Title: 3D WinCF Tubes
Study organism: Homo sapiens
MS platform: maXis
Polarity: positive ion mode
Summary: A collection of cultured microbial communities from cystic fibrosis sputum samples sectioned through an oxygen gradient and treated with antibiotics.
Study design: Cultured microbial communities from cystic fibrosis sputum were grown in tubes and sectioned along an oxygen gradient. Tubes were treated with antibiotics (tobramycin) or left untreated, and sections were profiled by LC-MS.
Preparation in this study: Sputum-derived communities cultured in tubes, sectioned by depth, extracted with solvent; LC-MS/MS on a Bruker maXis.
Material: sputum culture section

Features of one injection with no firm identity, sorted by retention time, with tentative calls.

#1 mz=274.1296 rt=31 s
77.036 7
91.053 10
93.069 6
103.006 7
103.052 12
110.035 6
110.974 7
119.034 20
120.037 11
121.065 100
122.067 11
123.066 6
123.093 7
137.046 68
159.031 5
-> Ranked ion formulas (unconfirmed): C13H16N5O2+ (score 0.61, explains 79%). The first would be C13H15N5O2 as [M+H]+. Under C13H16N5O2+: main product ions: 137.046 C5H5N4O+, 123.093 C7H11N2+, 123.066 C5H7N4+, 121.065 C8H9O+, 119.034 C5H3N4+, 110.035 C4H4N3O+, 93.069 C7H9+, 91.053 C7H7+. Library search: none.

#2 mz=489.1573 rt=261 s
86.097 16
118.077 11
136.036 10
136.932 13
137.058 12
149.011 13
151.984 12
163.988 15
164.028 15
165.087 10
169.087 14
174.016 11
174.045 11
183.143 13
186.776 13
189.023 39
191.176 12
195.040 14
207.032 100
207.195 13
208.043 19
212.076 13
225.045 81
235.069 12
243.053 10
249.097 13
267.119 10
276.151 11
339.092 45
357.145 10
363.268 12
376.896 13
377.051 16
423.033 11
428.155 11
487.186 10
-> Reads as siloxane background ion. This scan alone may not settle the call.

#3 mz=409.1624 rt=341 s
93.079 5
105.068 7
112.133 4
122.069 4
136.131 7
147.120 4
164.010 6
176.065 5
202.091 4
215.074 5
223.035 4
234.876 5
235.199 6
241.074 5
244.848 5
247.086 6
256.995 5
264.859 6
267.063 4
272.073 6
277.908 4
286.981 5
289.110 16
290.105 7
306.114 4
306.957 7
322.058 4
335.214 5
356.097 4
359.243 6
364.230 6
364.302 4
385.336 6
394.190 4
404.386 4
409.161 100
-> Ion formula probably C22H26NaO6+. This scan alone may not settle the call.

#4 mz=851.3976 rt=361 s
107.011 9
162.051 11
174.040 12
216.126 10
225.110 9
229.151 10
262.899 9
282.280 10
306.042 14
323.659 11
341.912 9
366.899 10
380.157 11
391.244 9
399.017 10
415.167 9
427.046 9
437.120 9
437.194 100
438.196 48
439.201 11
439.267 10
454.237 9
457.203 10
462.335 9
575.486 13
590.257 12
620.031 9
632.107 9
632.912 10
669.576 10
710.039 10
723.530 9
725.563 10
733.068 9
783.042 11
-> Ion formula probably C48H60NaO12+. This scan alone may not settle the call.
Fragment ions: 107.011 C4H4NaO2+

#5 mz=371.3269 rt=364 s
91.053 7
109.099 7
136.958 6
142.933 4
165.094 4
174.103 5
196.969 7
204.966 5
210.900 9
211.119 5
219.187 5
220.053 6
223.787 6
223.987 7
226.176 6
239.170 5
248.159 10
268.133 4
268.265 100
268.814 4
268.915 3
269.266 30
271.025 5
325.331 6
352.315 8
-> Ion formula probably C21H43N2O3+.

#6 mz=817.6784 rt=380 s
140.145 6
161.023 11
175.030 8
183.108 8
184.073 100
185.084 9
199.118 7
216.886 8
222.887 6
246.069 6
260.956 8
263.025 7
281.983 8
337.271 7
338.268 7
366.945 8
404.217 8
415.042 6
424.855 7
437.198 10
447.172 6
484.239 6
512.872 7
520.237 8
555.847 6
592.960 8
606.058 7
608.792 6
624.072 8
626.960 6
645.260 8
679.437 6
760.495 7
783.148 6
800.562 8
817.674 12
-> Tentatively the lipid PC O-38:2 (C46H90NO7P, [M+NH4]+).
Fragment ions: 817.674 C46H94N2O7P+ precursor; 404.217 C19H35NO6P+; 338.268 C20H36NO3+; 161.023 C9H5O3+

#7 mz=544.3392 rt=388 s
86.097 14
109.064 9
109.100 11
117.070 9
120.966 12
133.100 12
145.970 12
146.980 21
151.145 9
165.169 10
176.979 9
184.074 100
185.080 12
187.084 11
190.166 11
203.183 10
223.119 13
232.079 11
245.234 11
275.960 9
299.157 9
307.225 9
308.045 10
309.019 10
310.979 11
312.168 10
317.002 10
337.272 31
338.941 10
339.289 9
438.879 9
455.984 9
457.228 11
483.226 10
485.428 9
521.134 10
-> C28H51NO7P+; most likely C28H50NO7P as [M+H]+. No structure assigned.
Fragment ions: 339.289 C21H39O3+; 337.272 C21H37O3+; 307.225 C19H31O3+; 133.100 C10H13+; 117.070 C9H9+; 109.100 C8H13+; 109.064 C7H9O+; 86.097 C5H12N+

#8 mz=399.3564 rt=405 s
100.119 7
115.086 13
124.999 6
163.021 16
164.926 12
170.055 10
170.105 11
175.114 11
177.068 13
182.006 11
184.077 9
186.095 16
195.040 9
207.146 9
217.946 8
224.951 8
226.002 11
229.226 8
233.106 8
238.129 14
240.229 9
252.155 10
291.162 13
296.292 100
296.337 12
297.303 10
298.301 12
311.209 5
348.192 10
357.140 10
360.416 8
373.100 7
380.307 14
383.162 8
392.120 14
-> Ion formula probably C23H47N2O3+. Some main peaks are unassigned, so the spectrum may be mixed.

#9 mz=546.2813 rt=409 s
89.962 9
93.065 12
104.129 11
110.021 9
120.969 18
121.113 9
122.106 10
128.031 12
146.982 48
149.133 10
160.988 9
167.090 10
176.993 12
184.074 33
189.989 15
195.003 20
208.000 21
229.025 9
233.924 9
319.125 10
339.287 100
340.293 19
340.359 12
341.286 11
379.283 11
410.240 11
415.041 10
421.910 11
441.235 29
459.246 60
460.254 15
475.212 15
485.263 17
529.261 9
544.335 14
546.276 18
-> Probably LPS 18:1, C24H46NO9P, as [M+Na]+.
Fragment ions: 546.276 C24H46NNaO9P+ precursor; 485.263 C23H43NaO7P+; 340.359 C22H46NO+; 319.125 C12H25NaO6P+; 189.989 C5H5NO5P+; 167.090 C6H15O5+; 149.133 C11H17+; 146.982 C2H5NaO4P+; 128.031 C3H7NNaO3+; 120.969 C2H2O4P+; 110.021 C3H5NNaO2+

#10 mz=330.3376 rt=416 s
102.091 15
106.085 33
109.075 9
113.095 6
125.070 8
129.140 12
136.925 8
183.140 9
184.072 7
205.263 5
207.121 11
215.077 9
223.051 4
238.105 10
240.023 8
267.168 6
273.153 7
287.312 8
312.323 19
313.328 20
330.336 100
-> Ion formula probably C20H44NO2+.

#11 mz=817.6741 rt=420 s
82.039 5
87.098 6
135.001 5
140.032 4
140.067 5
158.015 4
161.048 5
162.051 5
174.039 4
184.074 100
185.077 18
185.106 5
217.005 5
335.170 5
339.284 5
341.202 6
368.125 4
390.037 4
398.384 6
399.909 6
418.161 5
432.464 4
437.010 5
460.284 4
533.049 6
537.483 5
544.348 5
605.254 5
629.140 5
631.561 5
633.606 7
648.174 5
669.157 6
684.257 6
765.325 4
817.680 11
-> Tentatively the lipid PC O-38:2 (C46H90NO7P, [M+NH4]+). This scan alone may not settle the call.
Fragment ions: 817.680 C46H94N2O7P+ precursor; 537.483 C34H65O4+; 335.170 C14H28N2O5P+; 185.106 C12H13N2+

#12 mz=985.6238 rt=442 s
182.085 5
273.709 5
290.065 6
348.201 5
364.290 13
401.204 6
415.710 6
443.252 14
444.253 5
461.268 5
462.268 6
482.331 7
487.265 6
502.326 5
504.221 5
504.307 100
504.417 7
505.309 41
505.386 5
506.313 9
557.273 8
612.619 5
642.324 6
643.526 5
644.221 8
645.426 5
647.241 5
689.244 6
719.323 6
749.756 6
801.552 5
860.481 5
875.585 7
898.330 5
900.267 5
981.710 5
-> Ion formula probably C46H96N2NaO14P2+. This scan alone may not settle the call.
Fragment ions: 719.323 C27H58N2NaO14P2+

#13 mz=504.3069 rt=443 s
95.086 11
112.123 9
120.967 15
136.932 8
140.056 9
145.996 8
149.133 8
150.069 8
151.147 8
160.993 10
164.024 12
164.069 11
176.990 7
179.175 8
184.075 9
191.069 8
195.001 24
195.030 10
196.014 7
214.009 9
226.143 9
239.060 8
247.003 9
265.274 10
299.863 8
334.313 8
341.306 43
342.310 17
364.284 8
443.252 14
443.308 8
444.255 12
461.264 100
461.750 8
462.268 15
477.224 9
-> Probably LPE 18:0, C23H48NO7P, as [M+Na]+.
Fragment ions: 461.264 C21H43NaO7P+; 443.252 C21H41NaO6P+; 364.284 C22H38NO3+; 341.306 C21H41O3+; 226.143 C12H20NO3+; 195.001 C3H9NaO6P+; 191.069 C11H11O3+; 164.069 C9H10NO2+; 151.147 C11H19+; 149.133 C11H17+; 145.996 C2H6NNaO3P+; 120.967 C2H2O4P+; 95.086 C7H11+

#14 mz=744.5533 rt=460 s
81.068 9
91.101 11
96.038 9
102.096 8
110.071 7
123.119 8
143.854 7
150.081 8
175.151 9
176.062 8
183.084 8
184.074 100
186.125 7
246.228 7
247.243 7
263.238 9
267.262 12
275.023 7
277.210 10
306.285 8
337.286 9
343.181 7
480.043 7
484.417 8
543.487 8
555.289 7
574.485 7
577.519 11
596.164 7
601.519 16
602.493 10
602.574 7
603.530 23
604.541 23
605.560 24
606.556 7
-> Ion formula probably C41H79NO8P+. Likely class: Glycerophospholipids.
Fragment ions: 604.541 C35H75NO4P+; 603.530 C39H71O4+; 601.519 C39H69O4+; 577.519 C37H69O4+; 263.238 C18H31O+; 247.243 C18H31+

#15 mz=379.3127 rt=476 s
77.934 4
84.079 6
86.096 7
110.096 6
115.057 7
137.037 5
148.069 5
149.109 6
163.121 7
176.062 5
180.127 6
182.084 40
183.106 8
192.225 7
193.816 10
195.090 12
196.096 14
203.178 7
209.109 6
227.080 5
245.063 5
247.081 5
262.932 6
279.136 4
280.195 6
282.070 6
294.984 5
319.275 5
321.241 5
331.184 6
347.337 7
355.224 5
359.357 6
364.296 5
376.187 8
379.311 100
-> Fragments with one fitting formula: 110.096 C7H12N+, 86.096 C5H12N+. Formula: undetermined. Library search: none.

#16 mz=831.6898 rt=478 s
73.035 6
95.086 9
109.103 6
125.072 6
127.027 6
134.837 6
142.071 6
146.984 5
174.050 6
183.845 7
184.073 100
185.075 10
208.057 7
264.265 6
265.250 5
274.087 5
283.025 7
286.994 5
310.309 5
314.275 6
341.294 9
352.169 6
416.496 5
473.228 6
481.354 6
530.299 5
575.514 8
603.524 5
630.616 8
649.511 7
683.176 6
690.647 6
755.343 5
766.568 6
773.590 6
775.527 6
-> Ion formula probably C47H96N2O7P+. This scan alone may not settle the call.
Fragment ions: 690.647 C41H89NO4P+; 649.511 C36H74O7P+; 630.616 C42H80NO2+; 575.514 C34H72O4P+; 310.309 C20H40NO+; 265.250 C18H33O+; 146.984 C4H4O4P+; 95.086 C7H11+
